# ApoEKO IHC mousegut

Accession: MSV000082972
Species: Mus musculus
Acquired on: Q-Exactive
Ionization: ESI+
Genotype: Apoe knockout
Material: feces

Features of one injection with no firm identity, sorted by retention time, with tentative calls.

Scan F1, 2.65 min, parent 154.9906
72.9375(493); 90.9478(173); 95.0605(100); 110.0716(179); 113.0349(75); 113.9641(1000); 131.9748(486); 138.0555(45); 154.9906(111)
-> Reads as inorganic or metal-containing ion.

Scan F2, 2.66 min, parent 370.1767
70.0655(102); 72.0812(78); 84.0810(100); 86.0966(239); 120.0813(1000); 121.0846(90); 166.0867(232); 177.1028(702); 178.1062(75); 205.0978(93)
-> [M+H]+ of C20H23N3O4; a weak lead is Gly-Phe-Phe, NCC(=O)NC(Cc1ccccc1)C(=O)NC(Cc1ccccc1)C(=O)O or something close to it.
Structure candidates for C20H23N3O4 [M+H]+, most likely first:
  Gly-Phe-Phe, NCC(=O)NC(Cc1ccccc1)C(=O)NC(Cc1ccccc1)C(=O)O: 65%
  Phe-Gly-Phe, NC(Cc1ccccc1)C(=O)NCC(=O)NC(Cc1ccccc1)C(=O)O: 5%
  other: 30%
Fragment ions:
  m/z 70.0655 C4H8N+
  m/z 72.0812 C4H10N+
  m/z 84.0810 C5H10N+
  m/z 86.0966 C5H12N+
  m/z 120.0813 C8H10N+
  m/z 166.0867 C9H12NO2+
  m/z 177.1028 C10H13N2O+
  m/z 205.0978 C11H13N2O2+

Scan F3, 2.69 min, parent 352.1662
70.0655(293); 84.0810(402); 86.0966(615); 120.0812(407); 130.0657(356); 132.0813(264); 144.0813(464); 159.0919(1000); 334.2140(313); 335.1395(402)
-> [M+H]+ of C20H21N3O3; probably Trp-Phe, NC(Cc1c[nH]c2ccccc12)C(=O)NC(Cc1ccccc1)C(=O)O or a near isomer.
Structure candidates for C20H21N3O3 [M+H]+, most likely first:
  Trp-Phe, NC(Cc1c[nH]c2ccccc12)C(=O)NC(Cc1ccccc1)C(=O)O: 79%
  H-phe-trp-oh, NC(Cc1ccccc1)C(=O)NC(Cc1c[nH]c2ccccc12)C(=O)O: 4%
  other: 17%
Fragment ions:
  m/z 70.0655 C4H8N+
  m/z 84.0810 C5H10N+
  m/z 86.0966 C5H12N+
  m/z 120.0812 C8H10N+
  m/z 130.0657 C9H8N+
  m/z 132.0813 C9H10N+
  m/z 144.0813 C10H10N+
  m/z 159.0919 C10H11N2+
  m/z 335.1395 C20H19N2O3+ loss of NH3

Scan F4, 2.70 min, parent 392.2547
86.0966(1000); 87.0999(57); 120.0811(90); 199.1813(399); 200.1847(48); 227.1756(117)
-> [M+H]+ of C21H33N3O4; a weak lead is Leu-Leu-Phe, CC(C)CC(N)C(=O)NC(CC(C)C)C(=O)NC(Cc1ccccc1)C(=O)O or something close to it.
Structure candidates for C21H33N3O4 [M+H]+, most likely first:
  Leu-Leu-Phe, CC(C)CC(N)C(=O)NC(CC(C)C)C(=O)NC(Cc1ccccc1)C(=O)O: 21%
  Ile-Leu-Phe, CCC(C)C(N)C(=O)NC(CC(C)C)C(=O)NC(Cc1ccccc1)C(=O)O: 5%
  Leu-Ile-Phe, CCC(C)C(NC(=O)C(N)CC(C)C)C(=O)NC(Cc1ccccc1)C(=O)O: 5%
  Ile-Ile-Phe, CCC(C)C(N)C(=O)NC(C(=O)NC(Cc1ccccc1)C(=O)O)C(C)CC: 4%
  other: 65%
Fragment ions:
  m/z 86.0966 C5H12N+
  m/z 120.0811 C8H10N+
  m/z 199.1813 C11H23N2O+
  m/z 227.1756 C12H23N2O2+

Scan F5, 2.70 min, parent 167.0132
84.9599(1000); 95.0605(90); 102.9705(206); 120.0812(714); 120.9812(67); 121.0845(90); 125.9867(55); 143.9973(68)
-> Reads as calcium adduct ion (CaC5H7N2O2+). A better scan would help confirm this.

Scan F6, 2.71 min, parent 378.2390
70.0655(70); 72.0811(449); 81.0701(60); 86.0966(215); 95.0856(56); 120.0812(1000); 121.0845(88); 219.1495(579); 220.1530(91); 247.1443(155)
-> [M+H]+ of C20H31N3O4; a weak lead is Phe-Leu-Val, CC(C)CC(NC(=O)C(N)Cc1ccccc1)C(=O)NC(C(=O)O)C(C)C or something close to it. Class: Polypeptides.
Fragment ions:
  m/z 70.0655 C4H8N+
  m/z 72.0811 C4H10N+
  m/z 81.0701 C6H9+
  m/z 86.0966 C5H12N+
  m/z 95.0856 C7H11+
  m/z 120.0812 C8H10N+
  m/z 219.1495 C13H19N2O+
  m/z 247.1443 C14H19N2O2+

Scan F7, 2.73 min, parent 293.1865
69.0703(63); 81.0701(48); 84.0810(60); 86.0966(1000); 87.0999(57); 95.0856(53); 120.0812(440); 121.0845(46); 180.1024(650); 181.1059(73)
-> [M+H]+ of C16H24N2O3; a weak lead is COC(=O)C(Cc1ccccc1)NC(=O)C(N)CC(C)C or something close to it.
Structure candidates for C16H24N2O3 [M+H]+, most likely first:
  COC(=O)C(Cc1ccccc1)NC(=O)C(N)CC(C)C: 66%
  other: 34%
Fragment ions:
  m/z 69.0703 C5H9+
  m/z 81.0701 C6H9+
  m/z 84.0810 C5H10N+
  m/z 86.0966 C5H12N+
  m/z 95.0856 C7H11+
  m/z 120.0812 C8H10N+
  m/z 180.1024 C10H14NO2+

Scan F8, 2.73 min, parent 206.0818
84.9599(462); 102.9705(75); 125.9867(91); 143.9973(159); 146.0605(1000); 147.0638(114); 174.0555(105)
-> Reads as calcium adduct ion (CaC5H16N3O3+).

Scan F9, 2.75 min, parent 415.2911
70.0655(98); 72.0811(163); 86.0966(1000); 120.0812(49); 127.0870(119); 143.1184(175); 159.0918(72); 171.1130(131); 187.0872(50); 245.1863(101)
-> [M+H]+ of C20H38N4O5; a weak lead is CC(C)CC(NC(=O)C(CC(C)C)NC(=O)C(NC(=O)C(C)N)C(C)C)C(=O)O or something close to it. Class: Polypeptides.
Fragment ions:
  m/z 70.0655 C4H8N+
  m/z 72.0811 C4H10N+
  m/z 86.0966 C5H12N+
  m/z 120.0812 C8H10N+
  m/z 127.0870 C6H11N2O+
  m/z 143.1184 C7H15N2O+
  m/z 159.0918 C10H11N2+
  m/z 171.1130 C8H15N2O2+
  m/z 187.0872 C11H11N2O+
  m/z 245.1863 C12H25N2O3+

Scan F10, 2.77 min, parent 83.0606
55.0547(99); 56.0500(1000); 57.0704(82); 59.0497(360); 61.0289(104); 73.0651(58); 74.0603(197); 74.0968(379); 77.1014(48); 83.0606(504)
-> Tentatively Fomepizole, Cc1cn[nH]c1 (C4H6N2, [M+H]+).

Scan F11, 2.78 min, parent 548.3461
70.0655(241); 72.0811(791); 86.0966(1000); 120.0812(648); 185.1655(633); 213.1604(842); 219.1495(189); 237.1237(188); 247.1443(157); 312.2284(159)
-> Ion C28H46N5O6+, likely [M+H]+ of C28H45N5O6; structure open.
Fragment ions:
  m/z 70.0655 C4H8N+
  m/z 72.0811 C4H10N+
  m/z 86.0966 C5H12N+
  m/z 120.0812 C8H10N+
  m/z 185.1655 C10H21N2O+
  m/z 213.1604 C11H21N2O2+
  m/z 219.1495 C13H19N2O+
  m/z 237.1237 C12H17N2O3+
  m/z 247.1443 C14H19N2O2+
  m/z 312.2284 C16H30N3O3+

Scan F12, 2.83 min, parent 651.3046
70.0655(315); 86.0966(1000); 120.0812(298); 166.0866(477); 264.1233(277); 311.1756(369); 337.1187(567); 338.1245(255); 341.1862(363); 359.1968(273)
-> Ion C34H43N4O9+, likely [M+H]+ of C34H42N4O9; structure open. A better scan would help confirm this.
Fragment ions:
  m/z 70.0655 C4H8N+
  m/z 86.0966 C5H12N+
  m/z 120.0812 C8H10N+
  m/z 166.0866 C9H12NO2+
  m/z 264.1233 C14H18NO4+
  m/z 311.1756 C19H23N2O2+
  m/z 337.1187 C19H17N2O4+
  m/z 341.1862 C20H25N2O3+
  m/z 359.1968 C20H27N2O4+

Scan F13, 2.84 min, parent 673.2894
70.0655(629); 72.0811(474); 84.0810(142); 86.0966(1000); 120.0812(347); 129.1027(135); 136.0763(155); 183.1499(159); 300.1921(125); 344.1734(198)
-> Small ions: 136.0763 C8H10NO+, 129.1027 C6H13N2O+, 120.0812 C8H10N+, 86.0966 C5H12N+, 84.0810 C5H10N+, 72.0811 C4H10N+, 70.0655 C4H8N+. Commonly read as 136.0763 (tyrosine immonium), 120.0812 (phenylalanine immonium), 86.0966 (leucine or isoleucine immonium), though other structures fit. Tentative formulas, best first: C24H45N6O16+ (score 0.12, explains 96%).

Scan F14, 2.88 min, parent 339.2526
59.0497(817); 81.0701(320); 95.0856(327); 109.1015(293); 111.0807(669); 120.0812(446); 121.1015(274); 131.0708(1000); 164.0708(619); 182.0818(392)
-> Small ions: 131.0708 C6H11O3+, 121.1015 C9H13+, 120.0812 C8H10N+, 111.0807 C7H11O+, 109.1015 C8H13+, 95.0856 C7H11+, 81.0701 C6H9+, 59.0497 C3H7O+. Commonly read as 120.0812 (phenylalanine immonium), though other structures fit.

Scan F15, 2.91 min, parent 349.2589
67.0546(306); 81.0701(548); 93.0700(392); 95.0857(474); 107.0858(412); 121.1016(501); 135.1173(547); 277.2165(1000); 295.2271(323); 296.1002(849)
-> Precursor loses 3 H2O to 295.2271. Small ions: 135.1173 C10H15+, 121.1016 C9H13+, 107.0858 C8H11+, 95.0857 C7H11+, 93.0700 C7H9+, 81.0701 C6H9+, 67.0546 C5H7+.

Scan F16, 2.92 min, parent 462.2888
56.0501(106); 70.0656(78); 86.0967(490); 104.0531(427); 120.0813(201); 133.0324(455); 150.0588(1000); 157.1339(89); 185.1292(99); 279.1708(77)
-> Best ion formula, uncertain: C23H44NO6S+. A better scan would help confirm this.
Fragment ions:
  m/z 56.0501 C3H6N+
  m/z 70.0656 C4H8N+
  m/z 86.0967 C5H12N+
  m/z 104.0531 C4H10NS+
  m/z 120.0813 C8H10N+
  m/z 133.0324 C5H9O2S+
  m/z 150.0588 C5H12NO2S+

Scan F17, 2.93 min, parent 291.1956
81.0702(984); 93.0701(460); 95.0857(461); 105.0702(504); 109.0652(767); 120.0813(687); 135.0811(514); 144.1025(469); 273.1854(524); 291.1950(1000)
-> Precursor loses H2O to 273.1854. Small ions: 135.0811 C9H11O+, 109.0652 C7H9O+, 105.0702 C8H9+, 95.0857 C7H11+, 93.0701 C7H9+, 81.0702 C6H9+.

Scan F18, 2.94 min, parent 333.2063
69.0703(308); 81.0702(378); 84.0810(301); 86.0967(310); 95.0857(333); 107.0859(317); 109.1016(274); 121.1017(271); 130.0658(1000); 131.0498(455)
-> Small ions: 130.0658 C9H8N+, 121.1017 C9H13+, 109.1016 C8H13+, 107.0859 C8H11+, 95.0857 C7H11+, 86.0967 C5H12N+, 84.0810 C5H10N+, 81.0702 C6H9+, 69.0703 C5H9+. Commonly read as 130.0658 (indole methylene), 86.0967 (leucine or isoleucine immonium), 84.0810 (lysine or pipecolate immonium), though other structures fit.

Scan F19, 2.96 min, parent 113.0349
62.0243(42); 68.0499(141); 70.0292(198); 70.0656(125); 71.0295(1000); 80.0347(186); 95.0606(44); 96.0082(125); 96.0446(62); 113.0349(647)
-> Ion C4H5N2O2+, likely [M+H]+ of C4H4N2O2; structure open. Some main peaks are unassigned, so the spectrum may be mixed.

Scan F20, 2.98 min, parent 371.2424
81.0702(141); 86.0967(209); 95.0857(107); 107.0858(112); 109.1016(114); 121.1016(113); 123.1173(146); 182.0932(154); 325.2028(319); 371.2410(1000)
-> Small ions: 123.1173 C9H15+, 121.1016 C9H13+, 109.1016 C8H13+, 107.0858 C8H11+, 95.0857 C7H11+, 86.0967 C5H12N+, 81.0702 C6H9+. Commonly read as 86.0967 (leucine or isoleucine immonium), though other structures fit.

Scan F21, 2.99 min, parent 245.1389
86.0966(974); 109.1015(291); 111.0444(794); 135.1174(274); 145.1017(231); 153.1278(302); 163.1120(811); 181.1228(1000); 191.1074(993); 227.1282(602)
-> Precursor loses H2O to 227.1282, 3 H2O to 191.1074, CH2O2 + H2O to 181.1228. Small ions: 153.1278 C10H17O+, 135.1174 C10H15+, 111.0444 C6H7O2+, 109.1015 C8H13+, 86.0966 C5H12N+. Commonly read as 86.0966 (leucine or isoleucine immonium), though other structures fit.

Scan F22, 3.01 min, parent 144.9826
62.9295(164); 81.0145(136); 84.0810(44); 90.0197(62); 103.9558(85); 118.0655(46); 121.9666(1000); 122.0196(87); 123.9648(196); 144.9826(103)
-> Reads as inorganic or metal-containing ion.

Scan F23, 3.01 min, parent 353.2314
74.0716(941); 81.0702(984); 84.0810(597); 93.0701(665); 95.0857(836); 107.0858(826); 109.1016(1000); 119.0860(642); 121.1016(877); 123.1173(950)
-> Small ions: 123.1173 C9H15+, 121.1016 C9H13+, 119.0860 C9H11+, 109.1016 C8H13+, 107.0858 C8H11+, 95.0857 C7H11+, 93.0701 C7H9+, 84.0810 C5H10N+, 81.0702 C6H9+, 74.0716 C2H8N3+. Commonly read as 84.0810 (lysine or pipecolate immonium), though other structures fit. Tentative formulas, best first: C16H29N6O3+ (score 0.34, explains 100%).

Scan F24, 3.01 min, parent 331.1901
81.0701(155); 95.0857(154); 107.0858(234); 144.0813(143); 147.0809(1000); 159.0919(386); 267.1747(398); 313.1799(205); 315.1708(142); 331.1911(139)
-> Precursor loses H2O to 313.1799, CH2O2 + H2O to 267.1747. Small ions: 159.0919 C10H11N2+, 144.0813 C10H10N+, 107.0858 C8H11+, 95.0857 C7H11+, 81.0701 C6H9+. Commonly read as 159.0919 (tryptophan immonium), though other structures fit.

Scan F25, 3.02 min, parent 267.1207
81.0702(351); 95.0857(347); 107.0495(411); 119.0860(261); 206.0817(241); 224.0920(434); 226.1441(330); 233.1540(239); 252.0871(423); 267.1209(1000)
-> Small ions: 95.0857 C7H11+, 81.0702 C6H9+.

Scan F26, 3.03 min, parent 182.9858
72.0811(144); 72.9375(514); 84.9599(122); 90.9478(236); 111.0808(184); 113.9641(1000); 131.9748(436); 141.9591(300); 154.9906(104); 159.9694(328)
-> Reads as inorganic or metal-containing ion.

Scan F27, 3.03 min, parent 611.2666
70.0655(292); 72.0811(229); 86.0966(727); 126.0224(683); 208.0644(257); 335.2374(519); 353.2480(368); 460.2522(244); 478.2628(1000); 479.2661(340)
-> Ion C26H47N2O10S2+, likely [M+NH4]+ of C26H43NO10S2; structure open.
Fragment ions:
  m/z 70.0655 C4H8N+
  m/z 72.0811 C4H10N+
  m/z 86.0966 C5H12N+
  m/z 126.0224 C2H8NO3S+
  m/z 208.0644 C7H14NO4S+

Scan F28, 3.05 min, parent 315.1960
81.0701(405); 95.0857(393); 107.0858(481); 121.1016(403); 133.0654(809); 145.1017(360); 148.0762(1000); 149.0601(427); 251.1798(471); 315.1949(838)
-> Precursor loses CH2O2 + H2O to 251.1798. Small ions: 145.1017 C11H13+, 121.1016 C9H13+, 107.0858 C8H11+, 95.0857 C7H11+, 81.0701 C6H9+.

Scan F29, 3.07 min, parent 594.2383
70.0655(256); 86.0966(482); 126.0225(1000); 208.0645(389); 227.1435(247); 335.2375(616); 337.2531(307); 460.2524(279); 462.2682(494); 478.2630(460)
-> Ion C26H44NO10S2+, likely [M+H]+ of C26H43NO10S2; structure open. Class: Steroids and steroid derivatives.
Fragment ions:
  m/z 70.0655 C4H8N+
  m/z 86.0966 C5H12N+
  m/z 126.0225 C2H8NO3S+
  m/z 208.0645 C7H14NO4S+
  m/z 227.1435 C16H19O+
  m/z 335.2375 C24H31O+
  m/z 337.2531 C24H33O+

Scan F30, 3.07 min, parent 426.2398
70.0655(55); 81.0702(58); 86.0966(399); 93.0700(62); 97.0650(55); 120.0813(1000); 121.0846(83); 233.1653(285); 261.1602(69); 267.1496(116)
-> Ion C24H32N3O4+, likely [M+H]+ of C24H31N3O4; structure open.
Fragment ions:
  m/z 70.0655 C4H8N+
  m/z 81.0702 C6H9+
  m/z 86.0966 C5H12N+
  m/z 93.0700 C7H9+
  m/z 97.0650 C6H9O+
  m/z 120.0813 C8H10N+
  m/z 233.1653 C14H21N2O+
  m/z 261.1602 C15H21N2O2+
  m/z 267.1496 C17H19N2O+
